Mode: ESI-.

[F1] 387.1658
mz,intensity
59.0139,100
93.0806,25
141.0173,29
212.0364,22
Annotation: Tentative composition C18H27O9-. (p = 0.78) The spectrum may be mixed. It comes off at 1025 s. CE 30.

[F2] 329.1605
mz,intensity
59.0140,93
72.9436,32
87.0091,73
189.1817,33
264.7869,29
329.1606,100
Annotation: Tentative composition C16H25O7-. (p = 0.54) The spectrum may be mixed. It comes off at 1025 s. CE 30.

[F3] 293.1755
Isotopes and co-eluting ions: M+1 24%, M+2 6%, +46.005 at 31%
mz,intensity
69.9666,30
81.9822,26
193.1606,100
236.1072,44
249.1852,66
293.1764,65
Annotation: Precursor loses CO2 to 249.1852. C17H25O4-; most likely C17H26O4 as [M-H]-. No structure assigned. (p = 0.77). It comes off at 1024 s. CE 30.

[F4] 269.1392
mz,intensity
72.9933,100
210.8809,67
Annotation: Composition C14H21O5-; not identified further. This scan alone may not settle the call. (p = 0.90) The spectrum may be mixed. It comes off at 1024 s. CE 30.

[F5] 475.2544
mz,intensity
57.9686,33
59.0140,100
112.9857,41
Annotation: Composition C23H39O10-; not identified further. This scan alone may not settle the call. (p = 0.91) The spectrum may be mixed. It comes off at 1025 s. CE 30.

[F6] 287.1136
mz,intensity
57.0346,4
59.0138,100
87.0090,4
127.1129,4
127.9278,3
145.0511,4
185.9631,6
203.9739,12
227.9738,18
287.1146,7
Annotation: Tentative composition C13H19O7-. (p = 0.56) The spectrum may be mixed. It comes off at 1025 s. CE 30.

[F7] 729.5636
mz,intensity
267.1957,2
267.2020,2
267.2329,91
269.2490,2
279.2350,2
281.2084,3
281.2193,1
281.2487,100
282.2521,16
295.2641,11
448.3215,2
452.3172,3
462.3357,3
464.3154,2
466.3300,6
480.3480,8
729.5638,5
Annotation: Probably PE O-36:2, C41H80NO7P, as [M-H]-. What was isolated is the M+1 isotope of that ion. (p = 0.86). It comes off at 1025 s. CE 30.

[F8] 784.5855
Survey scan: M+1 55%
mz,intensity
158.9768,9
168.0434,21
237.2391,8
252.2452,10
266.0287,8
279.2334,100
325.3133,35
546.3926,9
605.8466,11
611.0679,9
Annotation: Peaks explained: 279.2334 C18H31O2-, 168.0434 C4H11NO4P-. Tentative composition C44H83NO8P-. It comes off at 1025 s. CE 30.

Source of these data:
Organism or sample type: Caenorhabditis elegans
Mass spectrometer: Thermo Orbitrap ID-X Tribrid
Study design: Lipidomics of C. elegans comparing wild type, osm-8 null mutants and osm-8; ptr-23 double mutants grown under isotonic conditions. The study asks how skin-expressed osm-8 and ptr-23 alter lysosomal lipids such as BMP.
Material: whole worms (day 1 adults)
Method: negative mode lipidomics, C18
Genotype: wild type
Medium: NGM plates with OP50, 51 mM NaCl
Time: day 1 adult
Dataset: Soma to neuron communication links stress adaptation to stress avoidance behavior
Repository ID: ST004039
